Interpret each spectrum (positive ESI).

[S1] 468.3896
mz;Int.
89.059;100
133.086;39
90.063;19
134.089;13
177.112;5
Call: C24H54NO7+; most likely C24H50O7 as [M+NH4]+. No structure assigned. Class: Organooxygen compounds. Estimated probability 0.81. Eluted at 13.6 min.
Ranked candidates for C24H50O7 [M+NH4]+: Hexaethylene glycol monododecyl ether, CCCCCCCCCCCCOCCOCCOCCOCCOCCOCCO: 0.16 | CCCCCCCCCCC(C)OCCOCCOCCOCCOCCOCCO (in silico): 0.06 | CCCCCCCC(CCCC)OCCOCCOCCOCCOCCOCCO: 0.06 | CCCCCCCCCC(CC)OCCOCCOCCOCCOCCOCCO (in silico): 0.03 | other: 0.69

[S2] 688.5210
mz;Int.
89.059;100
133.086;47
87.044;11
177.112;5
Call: C34H74NO12+; most likely C34H70O12 as [M+NH4]+. No structure assigned. Class: Organooxygen compounds. Estimated probability 0.88. Eluted at 13.5 min.
Ranked candidates for C34H70O12 [M+NH4]+: CCCCCCCCCCCCOCCOCCOCCOCCOCCOCCOCCOCCOCCOCCOCCO: 0.36 | CCCCCCCCCCC(C)OCCOCCOCCOCCOCCOCCOCCOCCOCCOCCOCCO (in silico): 0.04 | other: 0.60
Assigned peaks: 87.044: C4H7O2+ | 89.059: C4H9O2+ | 133.086: C6H13O3+ | 177.112: C8H17O4+

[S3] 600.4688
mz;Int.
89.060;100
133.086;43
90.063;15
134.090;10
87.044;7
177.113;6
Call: Likely Polidocanol, CCCCCCCCCCCCOCCOCCOCCOCCOCCOCCOCCOCCOCCO or a close isomer (C30H62O10, [M+NH4]+). Class: Organooxygen compounds. A better scan would help confirm this. Estimated probability 0.81. Eluted at 13.5 min.
Ranked candidates for C30H62O10 [M+NH4]+: Polidocanol, CCCCCCCCCCCCOCCOCCOCCOCCOCCOCCOCCOCCOCCO: 0.81 | other: 0.19
Assigned peaks: 87.044: C4H7O2+ | 89.060: C4H9O2+ | 133.086: C6H13O3+

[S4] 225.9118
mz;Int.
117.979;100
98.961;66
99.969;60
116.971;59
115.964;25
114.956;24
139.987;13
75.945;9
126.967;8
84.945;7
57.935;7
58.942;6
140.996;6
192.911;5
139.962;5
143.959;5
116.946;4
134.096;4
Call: Likely inorganic or metal-containing ion. Estimated probability 0.80. Eluted at 13.6 min.

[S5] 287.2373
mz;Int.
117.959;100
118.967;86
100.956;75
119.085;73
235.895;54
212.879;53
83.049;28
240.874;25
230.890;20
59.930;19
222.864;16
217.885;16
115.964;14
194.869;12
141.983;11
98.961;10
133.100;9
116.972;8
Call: Best ion formula, uncertain: C20H31O+. Some main peaks are unassigned, so the spectrum may be mixed. Eluted at 13.5 min.

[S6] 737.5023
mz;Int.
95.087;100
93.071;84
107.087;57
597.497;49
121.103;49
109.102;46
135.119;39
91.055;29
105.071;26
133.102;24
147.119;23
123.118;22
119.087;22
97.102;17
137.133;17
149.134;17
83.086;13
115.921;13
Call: Best ion formula, uncertain: C36H74NaO13+. This ion alone may not settle the call. Eluted at 13.5 min.

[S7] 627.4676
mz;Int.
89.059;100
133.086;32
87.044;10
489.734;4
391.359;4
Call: C32H67O11+; most likely C32H66O11 as [M+H]+. No structure assigned. Class: Organooxygen compounds. Estimated probability 0.72. Eluted at 13.5 min.
Ranked candidates for C32H66O11 [M+H]+: CCCCCCCCCCCCOCCOCCOCCOCCOCCOCCOCCOCCOCCOCCO: 0.41 | other: 0.59
Assigned peaks: 87.044: C4H7O2+ | 89.059: C4H9O2+ | 133.086: C6H13O3+

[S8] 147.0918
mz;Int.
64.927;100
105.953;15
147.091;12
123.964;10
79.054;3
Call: Best ion formula, uncertain: C9H11N2+. The call may need more than this one scan. Some main peaks are unassigned, so the spectrum may be mixed. Eluted at 13.6 min.

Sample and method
Species: Piper fimbriulatum
Study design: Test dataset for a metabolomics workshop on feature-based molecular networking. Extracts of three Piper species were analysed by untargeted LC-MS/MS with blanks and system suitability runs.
Method: Orbitrap ID-X, LC-MS/MS
Project: MZmine-GNPS FBMN-IIMN Workshop Prague 2021 Raw and Processeed Data
Tags: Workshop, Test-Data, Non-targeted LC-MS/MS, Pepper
